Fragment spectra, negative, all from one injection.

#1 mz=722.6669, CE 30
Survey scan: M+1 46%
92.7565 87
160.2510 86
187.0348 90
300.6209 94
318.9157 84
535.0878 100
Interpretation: Ion formula C45H88NO5-; adduct and structure open. This scan alone may not settle the call. Much of the strong signal is not assigned to this ion. tR 1178 s.

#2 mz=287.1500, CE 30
59.0138 100 C2H3O2-
203.9731 12
227.9727 17
Interpretation: Ion formula probably C14H23O6-. Confidence 0.57. The spectrum may be mixed. tR 1178 s.

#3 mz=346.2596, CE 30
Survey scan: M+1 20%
54.7348 9
59.0139 100 C2H3O2-
196.0175 9
Interpretation: Ion formula C18H36NO5-; adduct and structure open. This scan alone may not settle the call. Confidence 0.96. tR 1178 s.

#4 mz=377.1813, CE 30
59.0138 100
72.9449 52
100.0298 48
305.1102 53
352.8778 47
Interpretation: Ion formula probably C17H29O9-. Much of the strong signal is not assigned to this ion. The spectrum may be mixed. tR 1178 s.

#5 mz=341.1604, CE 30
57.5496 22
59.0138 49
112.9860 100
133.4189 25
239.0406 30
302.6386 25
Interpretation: Ion formula probably C17H25O7-. Another ion of the same compound would help confirm this. Much of the strong signal is not assigned to this ion. The spectrum may be mixed. tR 1178 s.

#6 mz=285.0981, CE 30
59.0138 100 C2H3O2-
74.9754 20
121.0296 100 C7H5O2-
139.9241 21
203.0322 31
267.1966 32
Interpretation: Ion formula probably C13H17O7-. Another ion of the same compound would help confirm this. Confidence 0.77. The spectrum may be mixed. tR 1179 s.

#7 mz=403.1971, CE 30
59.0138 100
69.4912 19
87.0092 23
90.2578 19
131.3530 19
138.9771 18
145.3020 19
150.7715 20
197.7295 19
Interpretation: Ion formula probably C19H31O9-. Much of the strong signal is not assigned to this ion. The spectrum may be mixed. tR 1178 s.

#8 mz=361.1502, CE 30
50.0269 15
59.0138 100 C2H3O2-
61.9884 19
87.0081 15 C3H3O3-
115.0200 13
Interpretation: Ion formula C16H25O9-; adduct and structure open. This scan alone may not settle the call. Confidence 0.94. The spectrum may be mixed. tR 1178 s.

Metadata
Organism or sample type: Caenorhabditis elegans
Instrument: Thermo Orbitrap ID-X Tribrid
Study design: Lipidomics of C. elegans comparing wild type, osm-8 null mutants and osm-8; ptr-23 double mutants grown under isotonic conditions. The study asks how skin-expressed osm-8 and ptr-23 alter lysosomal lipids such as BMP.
Method: negative mode lipidomics, C18
Genotype: osm-8(dr170) mutant
Material: whole worms (day 1 adults)
Time: day 1 adult
Medium: NGM plates with OP50, 51 mM NaCl
Dataset: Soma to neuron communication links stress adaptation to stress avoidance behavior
